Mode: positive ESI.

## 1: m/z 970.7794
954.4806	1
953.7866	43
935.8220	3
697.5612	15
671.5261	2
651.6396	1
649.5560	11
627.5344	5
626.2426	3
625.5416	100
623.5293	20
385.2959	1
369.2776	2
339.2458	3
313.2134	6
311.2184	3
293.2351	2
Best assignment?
Best ion formula, uncertain: C63H104NO6+. A better scan would help confirm this. RT = 65.3 min.
Assigned peaks: 697.5612 = C44H75NO5+•; 649.5560 = C47H71N+•; 625.5416 = C41H71NO3+•; 313.2134 = C21H29O2+

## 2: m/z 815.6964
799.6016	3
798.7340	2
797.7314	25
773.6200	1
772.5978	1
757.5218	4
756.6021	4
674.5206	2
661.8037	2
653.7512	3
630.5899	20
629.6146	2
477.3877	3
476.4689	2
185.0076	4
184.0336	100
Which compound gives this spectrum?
Best ion formula, uncertain: C47H96N2O6P+. A better scan would help confirm this. Some main peaks are unassigned, so the spectrum may be mixed. RT = 64.6 min

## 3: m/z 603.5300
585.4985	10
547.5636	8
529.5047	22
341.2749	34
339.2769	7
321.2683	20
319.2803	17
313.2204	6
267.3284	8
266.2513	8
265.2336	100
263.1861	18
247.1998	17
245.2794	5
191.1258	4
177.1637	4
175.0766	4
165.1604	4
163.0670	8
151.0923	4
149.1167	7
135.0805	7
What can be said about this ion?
Best ion formula, uncertain: C39H71O4+. A better scan would help confirm this. Some main peaks are unassigned, so the spectrum may be mixed. RT = 64.1 min

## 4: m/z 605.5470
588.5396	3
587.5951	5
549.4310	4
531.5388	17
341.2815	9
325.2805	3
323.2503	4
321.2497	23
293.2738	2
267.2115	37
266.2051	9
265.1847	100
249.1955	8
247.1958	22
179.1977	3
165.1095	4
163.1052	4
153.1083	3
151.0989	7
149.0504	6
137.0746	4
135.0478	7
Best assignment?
Best ion formula, uncertain: C39H73O4+. A better scan would help confirm this. RT = 65.8 min

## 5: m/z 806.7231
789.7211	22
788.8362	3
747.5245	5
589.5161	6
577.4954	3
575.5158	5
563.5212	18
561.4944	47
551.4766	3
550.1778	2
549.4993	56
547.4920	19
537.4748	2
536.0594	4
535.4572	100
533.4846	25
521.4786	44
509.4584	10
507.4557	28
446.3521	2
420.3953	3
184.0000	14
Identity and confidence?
Best ion formula, uncertain: C50H96NO6+. A better scan would help confirm this. RT = 65.5 min.
Assigned peaks: 589.5161 = C38H69O4+; 547.4920 = C32H67O6+; 535.4572 = C33H61NO4+•

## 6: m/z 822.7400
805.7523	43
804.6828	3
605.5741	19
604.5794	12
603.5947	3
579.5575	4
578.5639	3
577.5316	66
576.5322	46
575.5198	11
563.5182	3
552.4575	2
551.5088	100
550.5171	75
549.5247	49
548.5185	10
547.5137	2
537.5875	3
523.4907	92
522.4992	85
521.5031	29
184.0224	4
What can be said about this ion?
Best ion formula, uncertain: C51H98NO6+. What was isolated is the M+2 isotope of that ion. RT = 66.0 min

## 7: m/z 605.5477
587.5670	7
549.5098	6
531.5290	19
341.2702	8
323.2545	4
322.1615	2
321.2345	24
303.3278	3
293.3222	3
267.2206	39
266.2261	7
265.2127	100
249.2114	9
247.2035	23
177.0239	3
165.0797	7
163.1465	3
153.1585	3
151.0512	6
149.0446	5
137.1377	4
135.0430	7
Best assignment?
The ion is C39H73O4+. A better scan would help confirm this. RT = 64.7 min

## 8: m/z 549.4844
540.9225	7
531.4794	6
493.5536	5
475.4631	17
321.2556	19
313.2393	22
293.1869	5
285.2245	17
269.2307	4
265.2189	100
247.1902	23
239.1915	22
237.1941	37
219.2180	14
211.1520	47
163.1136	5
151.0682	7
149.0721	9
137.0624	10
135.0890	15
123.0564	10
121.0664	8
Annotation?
The ion is C35H65O4+. A better scan would help confirm this. RT = 66.0 min

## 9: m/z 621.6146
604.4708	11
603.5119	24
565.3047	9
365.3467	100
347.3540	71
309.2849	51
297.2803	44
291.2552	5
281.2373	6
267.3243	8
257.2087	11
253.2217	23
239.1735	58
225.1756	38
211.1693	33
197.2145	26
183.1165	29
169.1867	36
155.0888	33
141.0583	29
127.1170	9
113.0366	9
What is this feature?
Best ion formula, uncertain: C41H81O3+. A better scan would help confirm this. Some main peaks are unassigned, so the spectrum may be mixed. RT = 64.8 min

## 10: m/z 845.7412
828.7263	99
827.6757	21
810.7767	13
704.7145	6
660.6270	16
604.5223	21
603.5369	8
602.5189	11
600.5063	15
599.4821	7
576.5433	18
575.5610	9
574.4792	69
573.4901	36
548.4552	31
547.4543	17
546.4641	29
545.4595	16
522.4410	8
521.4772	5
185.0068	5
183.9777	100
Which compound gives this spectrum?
Best ion formula, uncertain: C53H98NO6+. What was isolated is the M+1 isotope of that ion. RT = 64.9 min

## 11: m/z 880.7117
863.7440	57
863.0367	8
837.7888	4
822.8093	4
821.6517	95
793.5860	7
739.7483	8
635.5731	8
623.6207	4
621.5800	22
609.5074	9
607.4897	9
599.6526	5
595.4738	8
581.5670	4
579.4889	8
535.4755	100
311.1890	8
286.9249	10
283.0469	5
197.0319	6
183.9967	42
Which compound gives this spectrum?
Best ion formula, uncertain: C52H99NO7P+. A better scan would help confirm this. Some main peaks are unassigned, so the spectrum may be mixed. RT = 64.6 min

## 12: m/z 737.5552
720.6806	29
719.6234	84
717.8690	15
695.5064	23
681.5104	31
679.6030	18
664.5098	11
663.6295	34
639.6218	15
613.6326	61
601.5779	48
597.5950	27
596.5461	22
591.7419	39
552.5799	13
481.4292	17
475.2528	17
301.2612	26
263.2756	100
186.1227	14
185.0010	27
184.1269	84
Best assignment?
Best ion formula, uncertain: C42H78N2O6P+. A better scan would help confirm this. RT = 63.8 min

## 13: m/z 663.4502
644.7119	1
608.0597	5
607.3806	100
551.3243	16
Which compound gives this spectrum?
Best ion formula, uncertain: C42H64O4P+. Some main peaks are unassigned, so the spectrum may be mixed. RT = 63.8 min

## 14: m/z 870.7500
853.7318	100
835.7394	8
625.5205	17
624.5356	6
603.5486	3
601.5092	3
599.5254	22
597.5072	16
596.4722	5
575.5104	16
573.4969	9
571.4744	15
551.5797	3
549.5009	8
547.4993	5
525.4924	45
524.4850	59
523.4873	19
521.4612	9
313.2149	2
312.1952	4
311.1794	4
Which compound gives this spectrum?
Best ion formula, uncertain: C55H100NO6+. RT = 65.4 min

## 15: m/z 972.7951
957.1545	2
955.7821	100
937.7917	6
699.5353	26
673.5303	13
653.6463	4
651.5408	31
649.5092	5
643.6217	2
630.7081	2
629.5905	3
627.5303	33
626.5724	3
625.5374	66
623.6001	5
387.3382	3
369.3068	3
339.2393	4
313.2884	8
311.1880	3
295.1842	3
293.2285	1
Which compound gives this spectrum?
The ion is C63H106NO6+. RT = 65.8 min

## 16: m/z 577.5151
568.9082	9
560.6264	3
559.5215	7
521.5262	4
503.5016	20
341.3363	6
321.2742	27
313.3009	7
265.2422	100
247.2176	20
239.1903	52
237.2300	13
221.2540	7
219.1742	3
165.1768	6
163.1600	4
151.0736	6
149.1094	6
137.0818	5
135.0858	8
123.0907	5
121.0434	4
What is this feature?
The ion is C37H69O4+. A better scan would help confirm this. RT = 64.3 min

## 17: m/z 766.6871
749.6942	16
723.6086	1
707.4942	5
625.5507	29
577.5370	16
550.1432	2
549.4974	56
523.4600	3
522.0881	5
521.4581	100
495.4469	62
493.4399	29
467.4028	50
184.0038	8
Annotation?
The ion is C47H92NO6+. RT = 64.4 min

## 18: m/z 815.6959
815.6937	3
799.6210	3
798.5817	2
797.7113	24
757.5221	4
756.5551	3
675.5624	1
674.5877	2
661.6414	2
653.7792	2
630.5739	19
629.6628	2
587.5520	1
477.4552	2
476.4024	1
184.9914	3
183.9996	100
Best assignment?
A weak lead: SM 42:1;O2, C47H95N2O6P, [M+H]+. RT = 65.7 min.
Assigned peaks: 815.6937 = precursor; 183.9996 = C3H7NO6P+

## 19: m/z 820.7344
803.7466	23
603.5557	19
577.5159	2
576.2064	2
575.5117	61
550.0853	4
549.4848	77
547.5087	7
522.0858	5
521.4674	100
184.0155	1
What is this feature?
The ion is C51H98NO6+. Class: Glycerolipids. A better scan would help confirm this. RT = 65.9 min.
Assigned peaks: 549.4848 = C35H65O4+; 547.5087 = C36H67O3+

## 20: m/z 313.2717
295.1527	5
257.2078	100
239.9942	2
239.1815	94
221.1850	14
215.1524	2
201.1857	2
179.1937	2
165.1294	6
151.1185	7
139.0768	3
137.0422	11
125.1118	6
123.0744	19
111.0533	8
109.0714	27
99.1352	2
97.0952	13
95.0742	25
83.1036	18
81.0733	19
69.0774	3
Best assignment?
The ion is C19H37O3+. A better scan would help confirm this. Some main peaks are unassigned, so the spectrum may be mixed. RT = 64.1 min

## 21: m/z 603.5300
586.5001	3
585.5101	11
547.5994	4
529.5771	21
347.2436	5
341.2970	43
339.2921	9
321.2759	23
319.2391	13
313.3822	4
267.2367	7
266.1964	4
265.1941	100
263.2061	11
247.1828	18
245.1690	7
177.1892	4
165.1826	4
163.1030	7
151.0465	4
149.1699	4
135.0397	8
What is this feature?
Ion C39H71O4+, likely [M+H-H2O]+ of C39H72O5; structure open. Class: Glycerolipids. A better scan would help confirm this. RT = 65.7 min.
Assigned peaks: 321.2759 = C21H37O2+; 319.2391 = C24H31+; 265.1941 = C20H25+

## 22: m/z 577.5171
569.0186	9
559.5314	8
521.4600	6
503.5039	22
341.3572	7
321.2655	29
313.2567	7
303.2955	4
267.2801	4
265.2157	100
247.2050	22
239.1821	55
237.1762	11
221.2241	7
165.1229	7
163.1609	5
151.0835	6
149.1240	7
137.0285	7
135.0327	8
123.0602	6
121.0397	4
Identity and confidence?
Best ion formula, uncertain: C37H69O4+. RT = 65.5 min.
Assigned peaks: 265.2157 = C17H29O2+; 247.2050 = C17H27O+

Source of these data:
Source: Homo sapiens
Acquired on: LTQ Orbitrap Velos
Preparation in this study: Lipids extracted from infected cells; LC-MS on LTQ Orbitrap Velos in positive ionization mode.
Strain: 2B4
Material: cells
Method: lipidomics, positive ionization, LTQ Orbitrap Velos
Treatment: mock infection
Dose: MOI 5
Time: 60 h post-infection
Project: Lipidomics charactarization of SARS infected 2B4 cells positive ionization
